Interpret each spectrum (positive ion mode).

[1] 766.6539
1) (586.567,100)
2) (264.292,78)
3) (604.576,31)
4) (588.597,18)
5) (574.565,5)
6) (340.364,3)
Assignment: Ion formula probably C46H88NO7+. A better scan would help confirm this. Retention 1408 s.

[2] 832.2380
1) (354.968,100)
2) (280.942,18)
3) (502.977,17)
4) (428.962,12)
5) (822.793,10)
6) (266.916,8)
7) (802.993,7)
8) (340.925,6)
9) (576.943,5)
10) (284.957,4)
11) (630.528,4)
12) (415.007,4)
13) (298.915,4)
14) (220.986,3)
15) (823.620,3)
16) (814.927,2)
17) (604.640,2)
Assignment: Reads as siloxane background ion. A better scan would help confirm this. Retention 1404 s.

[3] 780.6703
1) (600.617,100)
2) (264.281,74)
3) (618.572,32) (C44H74O+•)
4) (602.574,18) (C36H76NO5+)
5) (250.246,7)
6) (588.570,5) (C39H74NO2+)
7) (354.374,4)
8) (737.530,3)
9) (745.590,2)
Assignment: Ion formula probably C47H90NO7+. Retention 1436 s.

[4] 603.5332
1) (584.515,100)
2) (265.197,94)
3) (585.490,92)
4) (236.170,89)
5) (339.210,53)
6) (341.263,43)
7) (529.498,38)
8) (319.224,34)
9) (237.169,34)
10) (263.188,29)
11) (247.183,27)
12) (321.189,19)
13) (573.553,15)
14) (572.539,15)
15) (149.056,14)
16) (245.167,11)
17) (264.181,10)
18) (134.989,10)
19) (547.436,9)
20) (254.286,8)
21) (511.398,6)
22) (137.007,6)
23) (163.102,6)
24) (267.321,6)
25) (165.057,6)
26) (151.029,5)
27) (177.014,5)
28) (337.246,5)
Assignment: Ion formula probably C39H71O4+. Retention 1406 s.

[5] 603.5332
1) (603.535,100) (C39H71O4+ (precursor))
2) (236.237,64)
3) (95.085,50) (C7H11+)
4) (109.101,40) (C8H13+)
5) (135.117,30) (C10H15+)
6) (121.101,30) (C9H13+)
7) (97.101,25) (C7H13+)
8) (265.253,23) (C18H33O+)
9) (123.117,20) (C9H15+)
10) (237.241,19)
11) (149.133,17) (C11H17+)
12) (247.242,14) (C18H31+)
13) (263.237,13) (C18H31O+)
14) (254.248,13)
15) (111.117,13) (C8H15+)
16) (107.085,10) (C8H11+)
17) (137.132,9) (C10H17+)
18) (93.070,8) (C7H9+)
19) (163.148,8) (C12H19+)
20) (224.238,8)
21) (264.269,6)
22) (151.148,5) (C11H19+)
23) (165.164,5) (C12H21+)
24) (245.227,3) (C18H29+)
25) (139.112,3) (C9H15O+)
26) (255.252,3)
27) (153.127,3) (C10H17O+)
28) (529.497,3) (C36H65O2+)
Assignment: The ion is C39H71O4+. Likely class: Glycerolipids. Retention 1406 s.

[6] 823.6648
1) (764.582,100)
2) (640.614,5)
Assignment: The ion is C46H93N2NaO6P+. A better scan would help confirm this. Retention 1436 s.

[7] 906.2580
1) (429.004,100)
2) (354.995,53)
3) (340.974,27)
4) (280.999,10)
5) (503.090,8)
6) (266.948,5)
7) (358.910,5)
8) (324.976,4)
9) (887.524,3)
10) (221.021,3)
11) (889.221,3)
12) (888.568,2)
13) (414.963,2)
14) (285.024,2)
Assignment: Reads as siloxane background ion. A better scan would help confirm this. Retention 1440 s.

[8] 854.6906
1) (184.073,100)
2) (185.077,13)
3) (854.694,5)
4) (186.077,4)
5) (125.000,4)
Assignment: Probably PC O-42:4, C50H94NO7P, as [M+H]+. The selected precursor is its M+2 isotope peak. Retention 1435 s.

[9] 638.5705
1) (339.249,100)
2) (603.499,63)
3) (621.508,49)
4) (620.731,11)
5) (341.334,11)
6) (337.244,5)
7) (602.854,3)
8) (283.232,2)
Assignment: Ion formula probably C39H76NO5+. A better scan would help confirm this. Much of the strong signal is not assigned to this ion. Retention 1404 s.

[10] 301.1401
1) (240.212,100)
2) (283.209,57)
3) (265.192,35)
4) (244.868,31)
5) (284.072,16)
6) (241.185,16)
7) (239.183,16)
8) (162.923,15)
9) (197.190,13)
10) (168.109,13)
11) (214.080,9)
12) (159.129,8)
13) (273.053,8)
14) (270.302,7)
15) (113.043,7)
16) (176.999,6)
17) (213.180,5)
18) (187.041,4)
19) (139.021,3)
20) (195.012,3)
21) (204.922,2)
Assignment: The ion is C16H22NaO4+. This ion alone may not settle the call. Much of the strong signal is not assigned to this ion. Retention 1432 s.

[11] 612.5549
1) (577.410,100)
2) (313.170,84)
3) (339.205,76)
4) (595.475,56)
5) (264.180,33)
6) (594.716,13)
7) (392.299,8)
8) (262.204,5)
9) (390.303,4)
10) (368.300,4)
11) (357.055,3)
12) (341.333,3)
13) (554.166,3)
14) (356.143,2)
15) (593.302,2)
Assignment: The ion is C37H74NO5+. A better scan would help confirm this. Retention 1402 s.

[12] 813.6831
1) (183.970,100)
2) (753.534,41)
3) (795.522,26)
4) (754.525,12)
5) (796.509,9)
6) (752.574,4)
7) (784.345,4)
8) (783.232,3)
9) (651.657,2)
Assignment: Ion formula probably C47H94N2O6P+. A better scan would help confirm this. Much of the strong signal is not assigned to this ion. Retention 1420 s.

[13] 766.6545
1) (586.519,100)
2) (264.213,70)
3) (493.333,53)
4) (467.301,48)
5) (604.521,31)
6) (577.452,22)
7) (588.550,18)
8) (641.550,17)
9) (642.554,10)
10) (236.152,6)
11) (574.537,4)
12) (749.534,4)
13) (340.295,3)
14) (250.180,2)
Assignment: The ion is C46H88NO7+. A better scan would help confirm this. Much of the strong signal is not assigned to this ion. Retention 1418 s.

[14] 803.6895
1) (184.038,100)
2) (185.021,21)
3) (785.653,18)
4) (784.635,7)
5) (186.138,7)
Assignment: Ion formula probably C46H94N2O6P+. The selected precursor is its M+2 isotope peak. Retention 1429 s.

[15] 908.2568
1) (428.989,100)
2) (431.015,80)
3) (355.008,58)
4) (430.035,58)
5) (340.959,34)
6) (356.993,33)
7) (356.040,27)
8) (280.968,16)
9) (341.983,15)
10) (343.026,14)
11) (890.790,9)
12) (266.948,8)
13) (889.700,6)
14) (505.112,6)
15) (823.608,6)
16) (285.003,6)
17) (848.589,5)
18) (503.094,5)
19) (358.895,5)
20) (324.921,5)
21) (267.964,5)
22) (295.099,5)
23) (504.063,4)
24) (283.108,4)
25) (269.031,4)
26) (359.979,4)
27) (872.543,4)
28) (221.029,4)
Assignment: Reads as siloxane background ion. A better scan would help confirm this. Retention 1440 s.

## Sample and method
Organism or sample type: Homo sapiens
MS platform: LTQ Velos ETD
Material: blood plasma
Clinical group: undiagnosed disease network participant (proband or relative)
Method: LC-MS/MS lipidomics positive mode
Study: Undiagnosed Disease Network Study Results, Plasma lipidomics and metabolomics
